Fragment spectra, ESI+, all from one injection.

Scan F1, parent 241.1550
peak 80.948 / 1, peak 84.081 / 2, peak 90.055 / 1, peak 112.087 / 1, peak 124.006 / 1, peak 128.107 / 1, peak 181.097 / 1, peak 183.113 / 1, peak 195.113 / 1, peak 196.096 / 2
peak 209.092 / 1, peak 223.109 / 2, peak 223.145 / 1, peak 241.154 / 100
Tentative composition C12H21N2O3+. Estimated probability 0.59. Elutes at 0.7 min.
Peak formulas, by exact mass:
241.154: C12H21N2O3+ precursor
223.145: C12H19N2O2+ (loss of H2O)
196.096: C10H14NO3+ (loss of C2H7N)
195.113: C10H15N2O2+ (loss of C2H6O)
183.113: C9H15N2O2+ (loss of C3H6O)
181.097: C9H13N2O2+ (loss of C3H8O)
128.107: C7H14NO+
90.055: C3H8NO2+
84.081: C5H10N+

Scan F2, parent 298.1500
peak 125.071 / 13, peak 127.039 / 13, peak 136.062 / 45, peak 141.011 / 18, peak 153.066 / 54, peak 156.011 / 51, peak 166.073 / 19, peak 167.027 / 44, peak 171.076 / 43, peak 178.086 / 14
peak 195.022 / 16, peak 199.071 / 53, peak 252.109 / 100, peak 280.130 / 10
Mass differences fit C2H6O to 252.109. By mass alone: 171.076 C7H11N2O3+, 166.073 C6H8N5O+, 153.066 C7H9N2O2+, 136.062 C5H6N5+, 125.071 C6H9N2O+. No confident formula. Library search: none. Elutes at 0.9 min.

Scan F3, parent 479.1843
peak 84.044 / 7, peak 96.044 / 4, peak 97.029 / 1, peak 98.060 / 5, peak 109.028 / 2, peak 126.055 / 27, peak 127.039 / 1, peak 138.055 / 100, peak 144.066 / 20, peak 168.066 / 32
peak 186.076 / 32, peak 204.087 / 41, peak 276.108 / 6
Candidate ion formulas, none certain: C23H31N2O7S+ 0.54. Assuming C23H31N2O7S+: main product ions: 276.108 C11H18NO7+, 204.087 C8H14NO5+, 186.076 C8H12NO4+, 168.066 C8H10NO3+, 144.066 C6H10NO3+, 138.055 C7H8NO2+, 126.055 C6H8NO2+, 98.060 C5H8NO+, 96.044 C5H6NO+, 84.044 C4H6NO+. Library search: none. Elutes at 1.5 min.

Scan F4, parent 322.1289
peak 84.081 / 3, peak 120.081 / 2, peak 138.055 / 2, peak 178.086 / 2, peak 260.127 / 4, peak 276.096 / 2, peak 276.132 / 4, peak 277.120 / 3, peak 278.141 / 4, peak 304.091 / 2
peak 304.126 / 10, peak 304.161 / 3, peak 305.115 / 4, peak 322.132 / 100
By mass alone: 138.055 C7H8NO2+, 120.081 C8H10N+, 84.081 C5H10N+. No confident formula. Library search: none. Elutes at 1.8 min.

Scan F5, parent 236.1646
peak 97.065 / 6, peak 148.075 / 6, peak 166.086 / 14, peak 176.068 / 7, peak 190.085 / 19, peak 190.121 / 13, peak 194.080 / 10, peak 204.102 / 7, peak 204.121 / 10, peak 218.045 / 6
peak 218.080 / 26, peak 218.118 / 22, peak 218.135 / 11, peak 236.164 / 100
Tentative composition C14H22NO2+. Elutes at 3.8 min.

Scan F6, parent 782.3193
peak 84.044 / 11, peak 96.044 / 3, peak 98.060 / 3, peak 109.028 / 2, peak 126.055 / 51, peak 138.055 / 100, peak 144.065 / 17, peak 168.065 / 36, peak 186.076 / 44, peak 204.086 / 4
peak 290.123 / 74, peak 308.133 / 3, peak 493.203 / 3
Tentative composition C32H52N3O19+. Estimated probability 0.71. Elutes at 3.8 min.
Peak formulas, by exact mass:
290.123: C12H20NO7+
204.086: C8H14NO5+
186.076: C8H12NO4+
168.065: C8H10NO3+
144.065: C6H10NO3+
138.055: C7H8NO2+
126.055: C6H8NO2+
84.044: C4H6NO+

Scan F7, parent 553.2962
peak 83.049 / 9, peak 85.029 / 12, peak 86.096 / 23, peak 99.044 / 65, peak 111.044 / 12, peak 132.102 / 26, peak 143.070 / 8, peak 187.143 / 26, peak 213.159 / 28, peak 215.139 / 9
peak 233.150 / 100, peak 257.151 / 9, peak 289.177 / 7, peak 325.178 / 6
By mass alone: 143.070 C7H11O3+, 132.102 C6H14NO2+, 111.044 C6H7O2+, 99.044 C5H7O2+, 86.096 C5H12N+, 85.029 C4H5O2+, 83.049 C5H7O+. No confident formula. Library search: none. Elutes at 3.9 min.

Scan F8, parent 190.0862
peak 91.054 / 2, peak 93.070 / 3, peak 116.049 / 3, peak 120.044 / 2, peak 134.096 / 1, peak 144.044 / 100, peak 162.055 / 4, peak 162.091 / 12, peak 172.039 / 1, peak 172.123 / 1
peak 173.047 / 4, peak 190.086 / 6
Tentative composition C11H12NO2+. This scan alone may not settle the call. Estimated probability 0.77. Elutes at 4.1 min.
Peak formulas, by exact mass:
190.086: C11H12NO2+ precursor
162.091: C10H12NO+ (loss of CO)
162.055: C9H8NO2+ (loss of C2H4)
144.044: C9H6NO+ (loss of C2H6O)

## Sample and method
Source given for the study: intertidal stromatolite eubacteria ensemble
Instrument: Q Exactive
Run details: method: C18 reverse phase, positive ESI, Q Exactive; extract: methanol (100%); material: pool water (dissolved organic matter); site: S10; setting: stromatolite barrage pool
Data set: South African (Nov 2018) stromatolites Dissolved Organic Matter analysis of Schoenmakerskop barrage pool
MassIVE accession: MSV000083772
